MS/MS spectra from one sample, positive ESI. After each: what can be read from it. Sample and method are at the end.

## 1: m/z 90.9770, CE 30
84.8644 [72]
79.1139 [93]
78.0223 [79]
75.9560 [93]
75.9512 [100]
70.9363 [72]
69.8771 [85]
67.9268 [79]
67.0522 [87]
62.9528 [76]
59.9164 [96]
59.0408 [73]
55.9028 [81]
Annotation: Reads as inorganic or metal-containing ion. tR 23.5 min.

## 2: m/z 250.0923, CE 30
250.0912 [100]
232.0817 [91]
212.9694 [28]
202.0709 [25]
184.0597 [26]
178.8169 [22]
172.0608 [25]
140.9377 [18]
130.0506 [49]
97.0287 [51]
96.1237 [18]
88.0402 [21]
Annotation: Best ion formula, uncertain: C9H16NO7+. tR 12.9 min.
Peak formulas, by exact mass: m/z 88.0402 C3H6NO2+; m/z 97.0287 C5H5O2+; m/z 130.0506 C5H8NO3+; m/z 172.0608 C7H10NO4+; m/z 184.0597 C8H10NO4+; m/z 202.0709 C8H12NO5+; m/z 232.0817 C9H14NO6+; m/z 250.0912 precursor

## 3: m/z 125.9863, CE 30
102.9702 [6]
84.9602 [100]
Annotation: Reads as calcium adduct ion (CaC3H4NO2+). tR 19.5 min.

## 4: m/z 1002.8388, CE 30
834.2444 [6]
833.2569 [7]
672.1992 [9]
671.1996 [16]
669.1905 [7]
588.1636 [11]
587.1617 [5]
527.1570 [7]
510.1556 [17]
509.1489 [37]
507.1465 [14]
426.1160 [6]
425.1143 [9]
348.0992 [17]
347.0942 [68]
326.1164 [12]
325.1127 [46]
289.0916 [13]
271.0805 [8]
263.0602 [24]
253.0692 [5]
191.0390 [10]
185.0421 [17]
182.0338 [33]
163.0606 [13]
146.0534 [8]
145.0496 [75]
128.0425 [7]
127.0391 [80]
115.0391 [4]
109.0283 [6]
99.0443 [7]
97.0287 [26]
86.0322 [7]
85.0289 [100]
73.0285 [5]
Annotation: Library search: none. No confident formula. Fragments with one fitting formula: 163.0606 C6H11O5+, 145.0496 C6H9O4+, 127.0391 C6H7O3+, 109.0283 C6H5O2+, 99.0443 C5H7O2+, 97.0287 C5H5O2+, 85.0289 C4H5O2+, 73.0285 C3H5O2+. The spectrum may be mixed. tR 12.6 min.

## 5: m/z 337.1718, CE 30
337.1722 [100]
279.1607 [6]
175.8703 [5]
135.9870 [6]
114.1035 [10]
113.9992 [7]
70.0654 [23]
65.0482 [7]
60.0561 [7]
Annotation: Likely formula C12H24N4O7 ([M+H]+, ion C12H25N4O7+). A better scan would help confirm this. tR 16.5 min.
Peak formulas, by exact mass: m/z 70.0654 C4H8N+; m/z 114.1035 C5H12N3+; m/z 135.9870 C2H2NO6+; m/z 337.1722 precursor
Structure candidates for C12H24N4O7 [M+H]+, most likely first: N2-Fructopyranosylarginine, N=C(N)NCCCC(NCC1(O)OCC(O)C(O)C1O)C(=O)O 0.07; NC(N)=NCCCC(NCC(=O)C(O)C(O)C(O)CO)C(=O)O 0.03; none of these 0.90

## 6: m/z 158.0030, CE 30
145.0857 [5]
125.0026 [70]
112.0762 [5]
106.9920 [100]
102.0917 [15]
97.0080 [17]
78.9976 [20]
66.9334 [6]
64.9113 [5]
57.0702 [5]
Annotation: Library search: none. No confident formula. tR 16.9 min.

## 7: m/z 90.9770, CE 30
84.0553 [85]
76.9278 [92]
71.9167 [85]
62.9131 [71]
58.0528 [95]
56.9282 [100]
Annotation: Reads as inorganic or metal-containing ion. tR 21.7 min.

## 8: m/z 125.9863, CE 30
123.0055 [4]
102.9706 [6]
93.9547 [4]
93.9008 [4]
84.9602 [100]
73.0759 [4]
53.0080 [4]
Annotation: Reads as inorganic or metal-containing ion. tR 24.3 min.

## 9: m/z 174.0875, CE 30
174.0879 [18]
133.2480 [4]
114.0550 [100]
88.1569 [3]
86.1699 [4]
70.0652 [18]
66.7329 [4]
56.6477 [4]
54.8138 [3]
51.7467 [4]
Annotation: Composition C6H12N3O3+; not identified further. tR 12.7 min.
Peak formulas, by exact mass: m/z 70.0652 C4H8N+; m/z 114.0550 C5H8NO2+; m/z 174.0879 precursor
Structure candidates for C6H11N3O3 [M+H]+, most likely first: 2-oxoarginine, N=C(N)NCCCC(=O)C(=O)O 0.41; none of these 0.59

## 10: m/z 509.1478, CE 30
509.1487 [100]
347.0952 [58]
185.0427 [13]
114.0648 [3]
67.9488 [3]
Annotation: Best ion formula, uncertain: C18H30NaO15+. tR 13.4 min.
Peak formulas, by exact mass: m/z 185.0427 C6H10NaO5+; m/z 347.0952 C12H20NaO10+; m/z 509.1487 precursor
Structure candidates for C18H30O15 [M+Na]+, most likely first: OCC1OC(OC2C(CO)OC(OC3C4COC(O4)C(O)C3O)C(O)C2O)C(O)C(O)C1O 0.11; OCC1OC(CO)(OCC23OCC4OC(CO)(OCC(O2)C(O)C3O)C(O)C4O)C(O)C1O 0.06; none of these 0.83

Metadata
Acquired on: Thermo Q Exactive HF hybrid Orbitrap
Study design: Mice of the genetically resistant CBA/J strain were switched for two days to a free L-amino acid diet, a casein diet or vivarium chow, without infection. Small intestinal content metabolomics asks how dietary amino acids change the gut metabolome that supports Salmonella Typhimurium colonization.
Run details: run type: pooled QC; chromatography: HILIC; XBridge BEH Amide (100 x 2.1mm,2.5um); material: Feces
Title: Short-term alterations in dietary amino acids override host genetic susceptibility and reveal mechanisms of Salmonella Typhimurium small intestine colonization
Accession: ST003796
